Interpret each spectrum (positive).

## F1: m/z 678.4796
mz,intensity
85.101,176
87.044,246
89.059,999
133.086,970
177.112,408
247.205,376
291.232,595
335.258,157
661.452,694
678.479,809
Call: Losses from the precursor: NH3 to 661.452. Tentatively CCCCCCCCCc1ccc(OCCOCCOCCOCCOCCOCCOCCOCCOCCOCCO)cc1 or a related isomer (C35H64O11, [M+NH4]+). Class: Phenol ethers. Estimated probability 0.52. RT = 630 s.
Structure candidates for C35H64O11 [M+NH4]+, most likely first: CCCCCCCCCc1ccc(OCCOCCOCCOCCOCCOCCOCCOCCOCCOCCO)cc1 (18%); CCCCCCC(C)(C)c1ccc(OCCOCCOCCOCCOCCOCCOCCOCCOCCOCCO)cc1 (14%); CC(C)CC(C)CC(C)c1ccc(OCCOCCOCCOCCOCCOCCOCCOCCOCCOCCO)cc1 (6%); other (62%)

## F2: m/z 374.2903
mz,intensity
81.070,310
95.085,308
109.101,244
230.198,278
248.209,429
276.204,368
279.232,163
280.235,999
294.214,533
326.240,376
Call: C20H40NO5+; most likely C20H36O5 as [M+NH4]+. No structure assigned. Much of the strong signal is not assigned to this ion. RT = 631 s

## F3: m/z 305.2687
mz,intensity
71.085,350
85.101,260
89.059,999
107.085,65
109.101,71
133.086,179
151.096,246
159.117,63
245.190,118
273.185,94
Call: Tentatively 2-[2-(2-undecoxyethoxy)ethoxy]ethanol, CCCCCCCCCCCOCCOCCOCCO or a related isomer (C17H36O4, [M+H]+). Class: Organooxygen compounds. Estimated probability 0.59. RT = 632 s.
Structure candidates for C17H36O4 [M+H]+, most likely first: 2-[2-(2-undecoxyethoxy)ethoxy]ethanol, CCCCCCCCCCCOCCOCCOCCO (59%); other (41%)

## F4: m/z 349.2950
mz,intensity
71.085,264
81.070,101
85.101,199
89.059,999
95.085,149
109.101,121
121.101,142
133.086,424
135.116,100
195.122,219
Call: Tentatively 2-[2-[2-(2-undecoxyethoxy)ethoxy]ethoxy]ethanol, CCCCCCCCCCCOCCOCCOCCOCCO or a related isomer (C19H40O5, [M+H]+). Class: Organooxygen compounds. Estimated probability 0.51. RT = 632 s.
Structure candidates for C19H40O5 [M+H]+, most likely first: 2-[2-[2-(2-undecoxyethoxy)ethoxy]ethoxy]ethanol, CCCCCCCCCCCOCCOCCOCCOCCO (51%); 2-[2-[2-[2-(3-methyldecoxy)ethoxy]ethoxy]ethoxy]ethanol, CCCCCCCC(C)CCOCCOCCOCCOCCO (5%); other (44%)

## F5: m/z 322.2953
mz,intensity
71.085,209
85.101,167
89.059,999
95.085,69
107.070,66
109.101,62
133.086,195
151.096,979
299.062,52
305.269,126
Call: Losses from the precursor: NH3 to 305.269. Tentatively 2-[2-(2-undecoxyethoxy)ethoxy]ethanol, CCCCCCCCCCCOCCOCCOCCO or a related isomer (C17H36O4, [M+NH4]+). Class: Organooxygen compounds. Estimated probability 0.66. RT = 632 s.
Structure candidates for C17H36O4 [M+NH4]+, most likely first: 2-[2-(2-undecoxyethoxy)ethoxy]ethanol, CCCCCCCCCCCOCCOCCOCCO (66%); 2-[2-[2-(9-methyldecoxy)ethoxy]ethoxy]ethanol, CC(C)CCCCCCCCOCCOCCOCCO (7%); other (27%)

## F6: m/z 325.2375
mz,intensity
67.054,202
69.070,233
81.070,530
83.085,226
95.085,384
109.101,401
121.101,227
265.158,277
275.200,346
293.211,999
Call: Losses from the precursor: CH4O to 293.211. The ion is C19H33O4+. This scan alone may not settle the call. Estimated probability 0.97. RT = 633 s

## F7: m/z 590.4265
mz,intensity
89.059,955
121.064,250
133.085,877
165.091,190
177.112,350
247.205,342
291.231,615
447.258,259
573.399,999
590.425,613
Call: Losses from the precursor: NH3 to 573.399. Tentatively CCCCCCCCCc1ccc(OCCOCCOCCOCCOCCOCCOCCOCCO)cc1 or a related isomer (C31H56O9, [M+NH4]+). Class: Phenol ethers. Estimated probability 0.52. RT = 633 s.
Structure candidates for C31H56O9 [M+NH4]+, most likely first: CCCCCCCCCc1ccc(OCCOCCOCCOCCOCCOCCOCCOCCO)cc1 (30%); CCCCCCC(C)(C)c1ccc(OCCOCCOCCOCCOCCOCCOCCOCCO)cc1 (20%); other (50%)

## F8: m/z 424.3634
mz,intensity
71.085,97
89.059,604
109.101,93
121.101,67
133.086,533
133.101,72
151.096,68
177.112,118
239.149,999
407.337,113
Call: Tentatively Laureth-5, CCCCCCCCCCCCOCCOCCOCCOCCOCCO or a related isomer (C22H46O6, [M+NH4]+). Class: Organooxygen compounds. Estimated probability 0.64. RT = 634 s.
Structure candidates for C22H46O6 [M+NH4]+, most likely first: Laureth-5, CCCCCCCCCCCCOCCOCCOCCOCCOCCO (64%); CCCCCCCCCCC(C)OCCOCCOCCOCCOCCO (6%); other (30%)

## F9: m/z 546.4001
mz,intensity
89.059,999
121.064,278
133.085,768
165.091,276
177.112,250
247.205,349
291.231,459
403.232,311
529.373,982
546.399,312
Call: Losses from the precursor: NH3 to 529.373. Tentatively CCCCCCCCCc1ccc(OCCOCCOCCOCCOCCOCCOCCO)cc1 or a related isomer (C29H52O8, [M+NH4]+). Class: Benzene and substituted derivatives. Estimated probability 0.52. RT = 635 s.
Structure candidates for C29H52O8 [M+NH4]+, most likely first: CCCCCCCCCc1ccc(OCCOCCOCCOCCOCCOCCOCCO)cc1 (22%); CCCCCCC(C)(C)c1ccc(OCCOCCOCCOCCOCCOCCOCCO)cc1 (18%); other (60%)

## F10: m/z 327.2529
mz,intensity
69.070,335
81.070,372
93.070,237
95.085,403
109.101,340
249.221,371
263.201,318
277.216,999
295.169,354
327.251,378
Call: The ion is C19H35O4+. Estimated probability 1.00. RT = 635 s

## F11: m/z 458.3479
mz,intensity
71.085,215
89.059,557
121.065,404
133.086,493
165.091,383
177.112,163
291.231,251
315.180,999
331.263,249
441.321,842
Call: Losses from the precursor: NH3 to 441.321. Tentatively CCCCCCCCCc1ccc(OCCOCCOCCOCCOCCO)cc1 or a related isomer (C25H44O6, [M+NH4]+). Class: Benzene and substituted derivatives. Estimated probability 0.51. RT = 637 s.
Structure candidates for C25H44O6 [M+NH4]+, most likely first: CCCCCCC(C)(C)c1ccc(OCCOCCOCCOCCOCCO)cc1 (28%); CCCCCCCCCc1ccc(OCCOCCOCCOCCOCCO)cc1 (14%); other (58%)

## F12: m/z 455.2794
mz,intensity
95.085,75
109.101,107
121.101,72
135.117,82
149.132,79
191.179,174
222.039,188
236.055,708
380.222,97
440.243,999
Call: Ion formula probably C28H39O5+. This spectrum alone may not be enough to confirm it. Much of the strong signal is not assigned to this ion. RT = 641 s

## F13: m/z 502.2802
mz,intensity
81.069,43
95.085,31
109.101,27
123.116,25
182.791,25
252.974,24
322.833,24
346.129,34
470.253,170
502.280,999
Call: Losses from the precursor: CH4O to 470.253. C28H40NO7+; most likely C28H39NO7 as [M+H]+. No structure assigned. This scan alone may not settle the call. Estimated probability 0.76. RT = 646 s

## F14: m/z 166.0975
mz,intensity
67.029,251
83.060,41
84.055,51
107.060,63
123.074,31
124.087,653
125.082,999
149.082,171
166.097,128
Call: Losses from the precursor: C2H2O to 124.087. Ion formula probably C8H12N3O+. This scan alone may not settle the call. RT = 652 s

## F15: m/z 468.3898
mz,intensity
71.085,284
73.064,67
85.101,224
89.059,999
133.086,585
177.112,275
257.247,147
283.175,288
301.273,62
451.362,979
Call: Losses from the precursor: NH3 to 451.362. Tentatively Hexaethylene glycol monododecyl ether, CCCCCCCCCCCCOCCOCCOCCOCCOCCOCCO or a related isomer (C24H50O7, [M+NH4]+). Class: Organooxygen compounds. Estimated probability 0.63. RT = 653 s.
Structure candidates for C24H50O7 [M+NH4]+, most likely first: Hexaethylene glycol monododecyl ether, CCCCCCCCCCCCOCCOCCOCCOCCOCCOCCO (63%); other (37%)

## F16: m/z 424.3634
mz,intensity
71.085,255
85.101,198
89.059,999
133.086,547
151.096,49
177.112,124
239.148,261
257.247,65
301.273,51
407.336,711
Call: Losses from the precursor: NH3 to 407.336. [M+NH4]+ of C22H46O6; probably Laureth-5, CCCCCCCCCCCCOCCOCCOCCOCCOCCO or a near isomer. Class: Organooxygen compounds. Estimated probability 0.81. RT = 654 s.
Structure candidates for C22H46O6 [M+NH4]+, most likely first: Laureth-5, CCCCCCCCCCCCOCCOCCOCCOCCOCCO (81%); other (19%)

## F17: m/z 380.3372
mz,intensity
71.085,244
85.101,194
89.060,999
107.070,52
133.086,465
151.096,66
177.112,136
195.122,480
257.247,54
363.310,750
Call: Losses from the precursor: NH3 to 363.310. [M+NH4]+ of C20H42O5; probably 3,6,9,12-Tetraoxatetracosan-1-ol, CCCCCCCCCCCCOCCOCCOCCOCCO or a near isomer. Class: Organooxygen compounds. Estimated probability 0.82. RT = 654 s.
Structure candidates for C20H42O5 [M+NH4]+, most likely first: 3,6,9,12-Tetraoxatetracosan-1-ol, CCCCCCCCCCCCOCCOCCOCCOCCO (82%); 2-[2-[2-[2-(3-methylundecoxy)ethoxy]ethoxy]ethoxy]ethanol, CCCCCCCCC(C)CCOCCOCCOCCOCCO (6%); other (12%)

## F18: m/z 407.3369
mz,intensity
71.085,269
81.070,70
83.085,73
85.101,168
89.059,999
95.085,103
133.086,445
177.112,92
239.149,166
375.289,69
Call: Tentatively Laureth-5, CCCCCCCCCCCCOCCOCCOCCOCCOCCO or a related isomer (C22H46O6, [M+H]+). Class: Organooxygen compounds. Estimated probability 0.52. RT = 654 s.
Structure candidates for C22H46O6 [M+H]+, most likely first: Laureth-5, CCCCCCCCCCCCOCCOCCOCCOCCOCCO (36%); CCCCCCCCC(C)CCOCCOCCOCCOCCOCCO (6%); other (58%)

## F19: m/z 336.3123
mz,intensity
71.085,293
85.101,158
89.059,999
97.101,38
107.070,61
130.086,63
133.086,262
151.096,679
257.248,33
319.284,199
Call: Losses from the precursor: NH3 to 319.284. [M+NH4]+ of C18H38O4; probably Triethylene Glycol Monododecyl Ether, CCCCCCCCCCCCOCCOCCOCCO or a near isomer. Class: Organooxygen compounds. Estimated probability 0.78. RT = 654 s.
Structure candidates for C18H38O4 [M+NH4]+, most likely first: Triethylene Glycol Monododecyl Ether, CCCCCCCCCCCCOCCOCCOCCO (78%); 2-[2-[2-(10-methylundecoxy)ethoxy]ethoxy]ethanol, CC(C)CCCCCCCCCOCCOCCOCCO (3%); other (19%)

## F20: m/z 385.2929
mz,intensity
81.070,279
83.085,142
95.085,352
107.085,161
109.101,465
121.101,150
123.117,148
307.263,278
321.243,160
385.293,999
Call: [M+Na]+ of C20H42O5; probably 3,6,9,12-Tetraoxatetracosan-1-ol, CCCCCCCCCCCCOCCOCCOCCOCCO or a near isomer. Class: Organooxygen compounds. This ion alone may not settle the call. Estimated probability 0.77. RT = 655 s

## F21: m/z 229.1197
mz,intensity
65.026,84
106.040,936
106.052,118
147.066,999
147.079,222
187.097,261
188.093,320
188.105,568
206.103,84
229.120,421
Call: Ion formula probably C11H13N6+. Estimated probability 0.57. RT = 662 s

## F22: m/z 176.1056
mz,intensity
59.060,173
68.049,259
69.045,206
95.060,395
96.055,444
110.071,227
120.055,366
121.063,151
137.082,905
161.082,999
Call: Fragments with one fitting formula: 161.082 C8H9N4+, 137.082 C6H9N4+, 120.055 C6H6N3+, 110.071 C5H8N3+, 68.049 C4H6N+. Possible markers: 110.071 (histidine immonium). Formula: undetermined. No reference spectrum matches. RT = 666 s

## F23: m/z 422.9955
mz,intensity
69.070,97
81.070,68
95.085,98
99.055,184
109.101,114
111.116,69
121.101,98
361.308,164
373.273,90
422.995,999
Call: Fragments with one fitting formula: 121.101 C9H13+, 109.101 C8H13+, 99.055 C4H7N2O+, 95.085 C7H11+, 69.070 C5H9+. Formula: undetermined. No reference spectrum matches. RT = 667 s

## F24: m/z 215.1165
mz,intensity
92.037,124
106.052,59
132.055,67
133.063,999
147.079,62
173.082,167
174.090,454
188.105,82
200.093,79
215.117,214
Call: Fragments with one fitting formula: 173.082 C9H9N4+. Formula: undetermined. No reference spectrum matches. RT = 672 s

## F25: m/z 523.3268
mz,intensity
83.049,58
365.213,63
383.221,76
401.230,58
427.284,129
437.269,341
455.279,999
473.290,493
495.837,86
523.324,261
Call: Ion formula probably C29H47O8+. Estimated probability 0.80. RT = 681 s

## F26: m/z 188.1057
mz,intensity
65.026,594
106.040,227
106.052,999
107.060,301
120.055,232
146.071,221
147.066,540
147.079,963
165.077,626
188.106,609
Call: Fragments with one fitting formula: 147.066 C7H7N4+, 146.071 C8H8N3+, 120.055 C6H6N3+. Formula: undetermined. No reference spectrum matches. RT = 681 s

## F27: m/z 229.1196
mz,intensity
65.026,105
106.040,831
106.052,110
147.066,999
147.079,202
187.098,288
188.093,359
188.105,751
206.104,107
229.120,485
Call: Ion formula probably C11H13N6+. Estimated probability 0.57. RT = 684 s

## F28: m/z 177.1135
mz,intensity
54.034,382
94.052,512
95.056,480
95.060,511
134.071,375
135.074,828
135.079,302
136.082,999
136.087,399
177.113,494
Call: Ion formula probably C9H13N4+. Estimated probability 0.82. RT = 691 s

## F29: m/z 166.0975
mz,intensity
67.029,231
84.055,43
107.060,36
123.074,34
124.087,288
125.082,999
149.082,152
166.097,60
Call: Losses from the precursor: C2H2O to 124.087. Ion formula probably C8H12N3O+. This spectrum alone may not be enough to confirm it. Much of the strong signal is not assigned to this ion. RT = 692 s

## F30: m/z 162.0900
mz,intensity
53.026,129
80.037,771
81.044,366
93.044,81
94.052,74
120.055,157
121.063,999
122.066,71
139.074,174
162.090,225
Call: Fragments with one fitting formula: 120.055 C6H6N3+, 93.044 C5H5N2+. Formula: undetermined. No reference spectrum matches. RT = 696 s

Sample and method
Instrument: Orbitrap Fusion Lumos
Method: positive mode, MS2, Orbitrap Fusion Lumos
Material: marine dissolved organic matter
Title: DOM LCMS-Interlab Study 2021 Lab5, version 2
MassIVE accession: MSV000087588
